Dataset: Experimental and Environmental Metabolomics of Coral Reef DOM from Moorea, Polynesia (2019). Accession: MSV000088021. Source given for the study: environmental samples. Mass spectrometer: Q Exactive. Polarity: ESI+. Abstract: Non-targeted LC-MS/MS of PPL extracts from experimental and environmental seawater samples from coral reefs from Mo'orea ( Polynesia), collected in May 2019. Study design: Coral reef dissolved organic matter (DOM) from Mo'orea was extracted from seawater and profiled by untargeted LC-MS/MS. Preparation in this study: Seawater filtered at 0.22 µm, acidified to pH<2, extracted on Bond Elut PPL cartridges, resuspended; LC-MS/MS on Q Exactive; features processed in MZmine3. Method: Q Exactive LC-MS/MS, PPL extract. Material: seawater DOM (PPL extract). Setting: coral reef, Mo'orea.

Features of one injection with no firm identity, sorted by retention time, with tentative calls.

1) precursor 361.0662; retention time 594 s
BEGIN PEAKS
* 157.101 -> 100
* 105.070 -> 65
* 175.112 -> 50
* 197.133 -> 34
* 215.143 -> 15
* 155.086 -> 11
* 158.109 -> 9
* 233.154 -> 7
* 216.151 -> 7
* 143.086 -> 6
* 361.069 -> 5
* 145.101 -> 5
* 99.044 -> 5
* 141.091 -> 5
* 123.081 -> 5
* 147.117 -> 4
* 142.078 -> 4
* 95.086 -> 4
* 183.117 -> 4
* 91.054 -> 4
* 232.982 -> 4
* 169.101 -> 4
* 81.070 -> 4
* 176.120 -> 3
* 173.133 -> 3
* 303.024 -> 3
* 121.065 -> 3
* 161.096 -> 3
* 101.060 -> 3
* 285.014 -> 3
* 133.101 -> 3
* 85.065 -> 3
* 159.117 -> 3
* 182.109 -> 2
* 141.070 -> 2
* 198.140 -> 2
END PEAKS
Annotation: By mass alone: 157.101 C12H13+, 155.086 C12H11+, 145.101 C11H13+, 143.086 C11H11+, 105.070 C8H9+, 99.044 C5H7O2+. Candidate ion formulas, none certain: C16H18BrN4O+ (score 0.40, explains 78%). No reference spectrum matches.

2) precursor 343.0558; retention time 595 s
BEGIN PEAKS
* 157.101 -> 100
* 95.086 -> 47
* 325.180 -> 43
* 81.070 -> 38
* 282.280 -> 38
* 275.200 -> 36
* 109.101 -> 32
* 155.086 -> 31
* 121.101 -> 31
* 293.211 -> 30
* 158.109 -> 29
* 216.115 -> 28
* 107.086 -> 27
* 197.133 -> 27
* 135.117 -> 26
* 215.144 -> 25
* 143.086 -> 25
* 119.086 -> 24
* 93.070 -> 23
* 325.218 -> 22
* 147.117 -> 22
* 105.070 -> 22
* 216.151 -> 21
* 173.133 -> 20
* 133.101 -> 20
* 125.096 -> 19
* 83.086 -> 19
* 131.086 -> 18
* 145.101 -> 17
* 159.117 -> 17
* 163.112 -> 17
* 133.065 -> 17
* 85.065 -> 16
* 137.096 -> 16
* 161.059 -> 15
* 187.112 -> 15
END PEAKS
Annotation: By mass alone: 137.096 C9H13O+, 135.117 C10H15+, 133.101 C10H13+, 131.086 C10H11+, 125.096 C8H13O+, 121.101 C9H13+, 119.086 C9H11+, 109.101 C8H13+, 107.086 C8H11+, 105.070 C8H9+, 95.086 C7H11+, 93.070 C7H9+, 85.065 C5H9O+, 83.086 C6H11+, 81.070 C6H9+. Formula: undetermined. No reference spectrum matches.

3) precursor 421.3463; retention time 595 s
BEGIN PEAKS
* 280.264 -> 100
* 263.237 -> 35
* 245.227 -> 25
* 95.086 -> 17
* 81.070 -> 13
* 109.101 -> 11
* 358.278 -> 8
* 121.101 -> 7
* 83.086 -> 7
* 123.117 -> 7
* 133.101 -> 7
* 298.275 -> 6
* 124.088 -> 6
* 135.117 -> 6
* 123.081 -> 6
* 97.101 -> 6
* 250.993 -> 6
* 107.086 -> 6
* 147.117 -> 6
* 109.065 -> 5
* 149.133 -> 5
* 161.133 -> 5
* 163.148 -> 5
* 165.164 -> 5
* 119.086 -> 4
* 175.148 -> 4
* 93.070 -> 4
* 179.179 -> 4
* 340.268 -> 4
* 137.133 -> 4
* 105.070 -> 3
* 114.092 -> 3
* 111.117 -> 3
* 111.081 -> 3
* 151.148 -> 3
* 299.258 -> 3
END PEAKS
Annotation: By mass alone: 147.117 C11H15+, 135.117 C10H15+, 133.101 C10H13+, 123.117 C9H15+, 123.081 C8H11O+, 121.101 C9H13+, 109.101 C8H13+, 109.065 C7H9O+, 107.086 C8H11+, 97.101 C7H13+, 95.086 C7H11+, 83.086 C6H11+, 81.070 C6H9+. Formula: undetermined. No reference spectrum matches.

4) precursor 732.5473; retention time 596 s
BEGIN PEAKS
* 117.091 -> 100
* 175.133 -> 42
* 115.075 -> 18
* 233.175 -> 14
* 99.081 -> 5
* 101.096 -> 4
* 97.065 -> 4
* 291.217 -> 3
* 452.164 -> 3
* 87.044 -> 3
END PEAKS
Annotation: [M+NH4]+ of C36H74O13, probably PPG (12), CC(O)COC(C)COC(C)COC(C)COC(C)COC(C)COC(C)COC(C)COC(C)COC(C)COC(C)COC(C)CO. Likely class: Organooxygen compounds.
Peaks: m/z 99.081 C6H11O+; m/z 101.096 C6H13O+; m/z 115.075 C6H11O2+; m/z 117.091 C6H13O2+; m/z 175.133 C9H19O3+; m/z 233.175 C12H25O4+
Structure candidates for C36H74O13 [M+NH4]+, most likely first: PPG (12), CC(O)COC(C)COC(C)COC(C)COC(C)COC(C)COC(C)COC(C)COC(C)COC(C)COC(C)COC(C)CO: 0.89; something else: 0.11

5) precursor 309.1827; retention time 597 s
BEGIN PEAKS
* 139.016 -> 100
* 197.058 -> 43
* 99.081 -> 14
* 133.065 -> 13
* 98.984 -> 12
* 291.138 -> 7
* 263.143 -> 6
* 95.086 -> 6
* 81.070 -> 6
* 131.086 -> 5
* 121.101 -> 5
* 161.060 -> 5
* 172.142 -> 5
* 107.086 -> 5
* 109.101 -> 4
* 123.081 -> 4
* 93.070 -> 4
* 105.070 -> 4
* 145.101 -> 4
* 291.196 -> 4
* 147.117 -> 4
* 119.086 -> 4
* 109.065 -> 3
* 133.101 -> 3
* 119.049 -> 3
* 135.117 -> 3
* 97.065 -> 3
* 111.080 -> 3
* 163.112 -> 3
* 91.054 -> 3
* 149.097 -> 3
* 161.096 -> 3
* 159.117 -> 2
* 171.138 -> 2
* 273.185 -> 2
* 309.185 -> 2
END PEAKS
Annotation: Tentative composition C14H30O5P+.
Peaks: m/z 81.070 C6H9+; m/z 93.070 C7H9+; m/z 95.086 C7H11+; m/z 98.984 H4O4P+; m/z 99.081 C6H11O+; m/z 105.070 C8H9+; m/z 107.086 C8H11+; m/z 109.101 C8H13+; m/z 121.101 C9H13+; m/z 123.081 C8H11O+; m/z 131.086 C10H11+; m/z 133.065 C9H9O+; m/z 139.016 C3H8O4P+; m/z 145.101 C11H13+; m/z 197.058 C6H14O5P+; m/z 309.185 precursor

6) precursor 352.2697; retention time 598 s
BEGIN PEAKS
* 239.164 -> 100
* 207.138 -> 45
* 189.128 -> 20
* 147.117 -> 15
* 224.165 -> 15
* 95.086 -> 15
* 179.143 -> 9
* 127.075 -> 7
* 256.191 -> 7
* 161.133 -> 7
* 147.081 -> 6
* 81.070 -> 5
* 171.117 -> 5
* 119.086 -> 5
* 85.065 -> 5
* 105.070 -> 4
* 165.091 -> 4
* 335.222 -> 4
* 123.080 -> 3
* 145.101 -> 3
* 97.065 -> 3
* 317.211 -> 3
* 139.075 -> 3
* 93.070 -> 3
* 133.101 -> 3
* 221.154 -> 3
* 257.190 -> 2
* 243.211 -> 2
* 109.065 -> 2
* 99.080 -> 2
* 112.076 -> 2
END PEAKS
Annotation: Tentative composition C17H38NO6+. This spectrum alone may not be enough to confirm it.
Peaks: m/z 81.070 C6H9+; m/z 85.065 C5H9O+; m/z 95.086 C7H11+; m/z 105.070 C8H9+; m/z 119.086 C9H11+; m/z 127.075 C7H11O2+; m/z 147.081 C10H11O+; m/z 147.117 C11H15+; m/z 161.133 C12H17+; m/z 171.117 C13H15+; m/z 179.143 C12H19O+; m/z 189.128 C13H17O+; m/z 239.164 C14H23O3+; m/z 256.191 C14H26NO3+ (C3H12O3 lost)

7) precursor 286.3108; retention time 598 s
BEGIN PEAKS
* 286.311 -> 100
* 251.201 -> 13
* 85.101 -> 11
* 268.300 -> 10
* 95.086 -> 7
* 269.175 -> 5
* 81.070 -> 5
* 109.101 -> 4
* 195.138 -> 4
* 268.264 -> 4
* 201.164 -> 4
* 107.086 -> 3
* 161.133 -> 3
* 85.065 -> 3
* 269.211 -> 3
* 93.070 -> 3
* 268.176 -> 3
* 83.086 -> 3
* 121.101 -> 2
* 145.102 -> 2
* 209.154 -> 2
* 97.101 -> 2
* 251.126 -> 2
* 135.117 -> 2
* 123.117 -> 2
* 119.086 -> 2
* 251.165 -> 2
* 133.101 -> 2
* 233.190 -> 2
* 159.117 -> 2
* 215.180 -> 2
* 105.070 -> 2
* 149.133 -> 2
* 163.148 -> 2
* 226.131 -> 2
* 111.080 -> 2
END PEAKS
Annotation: Tentative composition C18H40NO+.

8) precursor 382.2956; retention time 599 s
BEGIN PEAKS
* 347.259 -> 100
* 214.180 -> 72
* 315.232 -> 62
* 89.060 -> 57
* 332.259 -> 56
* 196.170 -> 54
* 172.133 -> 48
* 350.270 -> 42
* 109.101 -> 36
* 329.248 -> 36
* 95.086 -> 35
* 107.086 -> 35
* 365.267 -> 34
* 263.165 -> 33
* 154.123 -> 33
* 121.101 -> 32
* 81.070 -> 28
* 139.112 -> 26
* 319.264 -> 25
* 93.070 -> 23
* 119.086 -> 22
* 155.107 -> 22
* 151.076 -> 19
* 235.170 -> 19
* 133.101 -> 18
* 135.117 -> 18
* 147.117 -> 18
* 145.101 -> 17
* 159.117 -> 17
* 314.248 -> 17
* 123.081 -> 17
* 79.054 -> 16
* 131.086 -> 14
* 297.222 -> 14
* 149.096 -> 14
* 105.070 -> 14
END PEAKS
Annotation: Mass differences fit CH4O to 350.270, H2O + NH3 to 347.259. By mass alone: 172.133 C9H18NO2+, 159.117 C12H15+, 155.107 C9H15O2+, 154.123 C9H16NO+, 151.076 C9H11O2+, 149.096 C10H13O+, 147.117 C11H15+, 145.101 C11H13+, 139.112 C9H15O+, 135.117 C10H15+, 133.101 C10H13+, 131.086 C10H11+, 123.081 C8H11O+, 121.101 C9H13+, 119.086 C9H11+, 109.101 C8H13+, 107.086 C8H11+, 105.070 C8H9+, 95.086 C7H11+, 93.070 C7H9+, 89.060 C4H9O2+, 81.070 C6H9+, 79.054 C6H7+. Formula: undetermined. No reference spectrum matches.

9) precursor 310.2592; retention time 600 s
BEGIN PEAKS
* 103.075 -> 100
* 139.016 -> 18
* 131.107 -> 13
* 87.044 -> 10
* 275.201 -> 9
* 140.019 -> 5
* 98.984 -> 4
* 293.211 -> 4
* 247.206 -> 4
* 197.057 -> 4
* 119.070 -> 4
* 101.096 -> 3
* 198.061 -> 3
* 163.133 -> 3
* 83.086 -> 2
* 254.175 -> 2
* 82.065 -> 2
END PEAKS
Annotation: By mass alone: 103.075 C5H11O2+, 87.044 C4H7O2+. Formula: undetermined. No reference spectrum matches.

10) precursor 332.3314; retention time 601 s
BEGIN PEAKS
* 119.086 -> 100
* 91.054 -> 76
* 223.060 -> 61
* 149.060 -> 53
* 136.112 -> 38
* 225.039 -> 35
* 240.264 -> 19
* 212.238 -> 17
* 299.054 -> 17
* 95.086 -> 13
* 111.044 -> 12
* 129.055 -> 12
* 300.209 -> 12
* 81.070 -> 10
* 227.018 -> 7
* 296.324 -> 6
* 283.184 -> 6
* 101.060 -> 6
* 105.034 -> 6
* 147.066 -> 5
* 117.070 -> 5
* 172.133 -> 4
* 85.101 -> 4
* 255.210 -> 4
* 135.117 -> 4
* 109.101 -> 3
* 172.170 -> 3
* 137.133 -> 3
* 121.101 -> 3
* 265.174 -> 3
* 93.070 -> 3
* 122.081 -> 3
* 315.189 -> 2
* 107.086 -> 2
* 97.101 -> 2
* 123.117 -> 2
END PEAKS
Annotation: By mass alone: 136.112 C9H14N+, 129.055 C6H9O3+, 119.086 C9H11+, 111.044 C6H7O2+, 101.060 C5H9O2+, 95.086 C7H11+, 91.054 C7H7+, 81.070 C6H9+. Formula: undetermined. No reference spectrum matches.

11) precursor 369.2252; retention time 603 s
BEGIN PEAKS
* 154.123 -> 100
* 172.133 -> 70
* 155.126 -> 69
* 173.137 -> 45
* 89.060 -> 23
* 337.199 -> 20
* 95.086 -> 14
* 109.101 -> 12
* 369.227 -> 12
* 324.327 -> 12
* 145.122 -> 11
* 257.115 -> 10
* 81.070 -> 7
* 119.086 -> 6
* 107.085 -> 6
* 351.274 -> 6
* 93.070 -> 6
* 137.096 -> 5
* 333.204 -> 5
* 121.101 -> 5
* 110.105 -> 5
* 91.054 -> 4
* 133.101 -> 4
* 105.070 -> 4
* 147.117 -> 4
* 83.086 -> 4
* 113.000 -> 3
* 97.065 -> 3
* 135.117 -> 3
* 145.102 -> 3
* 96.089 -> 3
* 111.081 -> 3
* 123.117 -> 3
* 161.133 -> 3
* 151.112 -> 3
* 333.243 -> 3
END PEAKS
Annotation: Tentative composition C18H34NaO6+. This scan alone may not settle the call. Some main peaks are unassigned, so the spectrum may be mixed.

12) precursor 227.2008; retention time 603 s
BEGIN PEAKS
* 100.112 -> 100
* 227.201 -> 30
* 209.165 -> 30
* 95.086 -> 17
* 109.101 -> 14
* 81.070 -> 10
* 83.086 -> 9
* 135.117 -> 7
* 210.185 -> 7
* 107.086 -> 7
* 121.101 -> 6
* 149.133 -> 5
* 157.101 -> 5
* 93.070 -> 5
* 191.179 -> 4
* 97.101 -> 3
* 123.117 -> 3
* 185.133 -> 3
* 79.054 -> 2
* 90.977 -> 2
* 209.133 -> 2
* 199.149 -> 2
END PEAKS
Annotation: Ion C14H27O2+, likely [M+H]+ of C14H26O2; structure open. Some main peaks are unassigned, so the spectrum may be mixed.

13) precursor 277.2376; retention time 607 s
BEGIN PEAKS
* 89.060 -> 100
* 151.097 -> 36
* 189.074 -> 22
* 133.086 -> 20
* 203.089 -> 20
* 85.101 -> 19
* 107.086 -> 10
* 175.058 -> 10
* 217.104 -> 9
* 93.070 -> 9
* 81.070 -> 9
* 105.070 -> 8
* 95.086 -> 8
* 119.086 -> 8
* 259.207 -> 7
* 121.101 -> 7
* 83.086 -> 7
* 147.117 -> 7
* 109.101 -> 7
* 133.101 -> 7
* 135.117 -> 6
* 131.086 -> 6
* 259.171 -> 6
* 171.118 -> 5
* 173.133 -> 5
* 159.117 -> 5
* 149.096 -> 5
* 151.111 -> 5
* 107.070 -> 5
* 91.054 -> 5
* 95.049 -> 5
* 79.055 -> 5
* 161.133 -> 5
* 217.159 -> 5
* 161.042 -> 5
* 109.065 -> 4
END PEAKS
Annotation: Ion C15H33O4+, likely [M+H]+ of C15H32O4; structure open. This scan alone may not settle the call.
Peaks: m/z 79.055 C6H7+; m/z 81.070 C6H9+; m/z 83.086 C6H11+; m/z 85.101 C6H13+; m/z 91.054 C7H7+; m/z 93.070 C7H9+; m/z 95.049 C6H7O+; m/z 95.086 C7H11+; m/z 105.070 C8H9+; m/z 107.070 C4H11O3+; m/z 107.086 C8H11+; m/z 109.065 C7H9O+; m/z 109.101 C8H13+; m/z 119.086 C9H11+; m/z 121.101 C9H13+; m/z 133.101 C10H13+; m/z 135.117 C10H15+; m/z 147.117 C11H15+; m/z 151.097 C6H15O4+; m/z 151.111 C10H15O+; m/z 161.133 C12H17+
Structure candidates for C15H32O4 [M+H]+, most likely first: 2-[2-(2-nonoxyethoxy)ethoxy]ethanol, CCCCCCCCCOCCOCCOCCO: 0.40; something else: 0.60

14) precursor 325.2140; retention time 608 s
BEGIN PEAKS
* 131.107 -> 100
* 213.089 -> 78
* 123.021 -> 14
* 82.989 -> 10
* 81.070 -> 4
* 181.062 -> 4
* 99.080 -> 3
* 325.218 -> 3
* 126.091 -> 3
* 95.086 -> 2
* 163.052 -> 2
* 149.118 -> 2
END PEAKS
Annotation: Tentative composition C15H34O5P+.
Peaks: m/z 82.989 H4O3P+; m/z 123.021 C3H8O3P+; m/z 131.107 C7H15O2+; m/z 213.089 C7H18O5P+

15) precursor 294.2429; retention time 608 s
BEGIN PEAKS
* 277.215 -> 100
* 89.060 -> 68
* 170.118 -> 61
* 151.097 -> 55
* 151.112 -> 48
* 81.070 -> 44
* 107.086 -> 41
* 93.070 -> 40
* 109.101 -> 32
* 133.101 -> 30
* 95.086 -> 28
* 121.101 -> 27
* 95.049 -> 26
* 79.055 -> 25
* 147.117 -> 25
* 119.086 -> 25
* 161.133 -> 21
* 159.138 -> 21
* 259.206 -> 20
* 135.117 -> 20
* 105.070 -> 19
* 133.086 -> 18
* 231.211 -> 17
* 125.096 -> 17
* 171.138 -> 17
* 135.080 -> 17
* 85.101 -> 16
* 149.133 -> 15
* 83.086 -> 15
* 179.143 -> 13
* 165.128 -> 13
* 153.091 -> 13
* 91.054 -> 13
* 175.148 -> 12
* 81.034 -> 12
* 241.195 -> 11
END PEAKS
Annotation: Composition C18H32NO2+; not identified further.
Peaks: m/z 79.055 C6H7+; m/z 81.034 C5H5O+; m/z 81.070 C6H9+; m/z 83.086 C6H11+; m/z 85.101 C6H13+; m/z 91.054 C7H7+; m/z 93.070 C7H9+; m/z 95.049 C6H7O+; m/z 95.086 C7H11+; m/z 105.070 C8H9+; m/z 107.086 C8H11+; m/z 109.101 C8H13+; m/z 119.086 C9H11+; m/z 121.101 C9H13+; m/z 125.096 C8H13O+; m/z 133.101 C10H13+; m/z 135.080 C9H11O+; m/z 135.117 C10H15+; m/z 147.117 C11H15+; m/z 149.133 C11H17+; m/z 151.112 C10H15O+; m/z 153.091 C9H13O2+; m/z 159.138 C9H19O2+; m/z 161.133 C12H17+; m/z 165.128 C11H17O+; m/z 170.118 C9H16NO2+; m/z 171.138 C10H19O2+; m/z 175.148 C13H19+; m/z 179.143 C12H19O+; m/z 231.211 C17H27+ (CH5NO2 lost); m/z 241.195 C18H25+ (2 H2O + NH3 lost); m/z 259.206 C18H27O+ (H2O + NH3 lost)

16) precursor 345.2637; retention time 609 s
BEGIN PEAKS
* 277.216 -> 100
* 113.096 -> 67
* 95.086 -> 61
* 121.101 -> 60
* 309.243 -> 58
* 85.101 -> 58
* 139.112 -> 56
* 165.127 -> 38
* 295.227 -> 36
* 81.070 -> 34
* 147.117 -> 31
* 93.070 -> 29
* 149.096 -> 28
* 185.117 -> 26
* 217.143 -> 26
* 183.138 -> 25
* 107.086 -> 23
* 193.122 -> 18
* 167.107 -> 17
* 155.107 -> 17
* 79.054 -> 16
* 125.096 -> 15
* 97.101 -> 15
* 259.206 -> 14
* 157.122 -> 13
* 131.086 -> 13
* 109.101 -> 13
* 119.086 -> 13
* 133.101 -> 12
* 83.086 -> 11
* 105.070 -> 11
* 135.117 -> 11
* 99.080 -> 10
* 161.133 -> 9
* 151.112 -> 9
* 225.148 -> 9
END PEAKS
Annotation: A weak lead: FA 18:1;O3 methyl ester, C19H36O5, [M+H]+.
Peaks: m/z 79.054 C6H7+; m/z 81.070 C6H9+; m/z 83.086 C6H11+; m/z 85.101 C6H13+; m/z 93.070 C7H9+; m/z 95.086 C7H11+; m/z 97.101 C7H13+; m/z 99.080 C6H11O+; m/z 105.070 C8H9+; m/z 107.086 C8H11+; m/z 109.101 C8H13+; m/z 113.096 C7H13O+; m/z 119.086 C9H11+; m/z 121.101 C9H13+; m/z 125.096 C8H13O+; m/z 131.086 C10H11+; m/z 133.101 C10H13+; m/z 135.117 C10H15+; m/z 139.112 C9H15O+; m/z 147.117 C11H15+; m/z 149.096 C10H13O+; m/z 151.112 C10H15O+; m/z 155.107 C9H15O2+; m/z 157.122 C9H17O2+; m/z 161.133 C12H17+; m/z 165.127 C11H17O+; m/z 167.107 C10H15O2+; m/z 183.138 C11H19O2+; m/z 185.117 C10H17O3+; m/z 217.143 C11H21O4+; m/z 259.206 C18H27O+ (CH10O4 lost); m/z 277.216 C18H29O2+ (CH8O3 lost); m/z 295.227 C18H31O3+ (CH6O2 lost); m/z 309.243 C19H33O3+ (2 H2O lost)
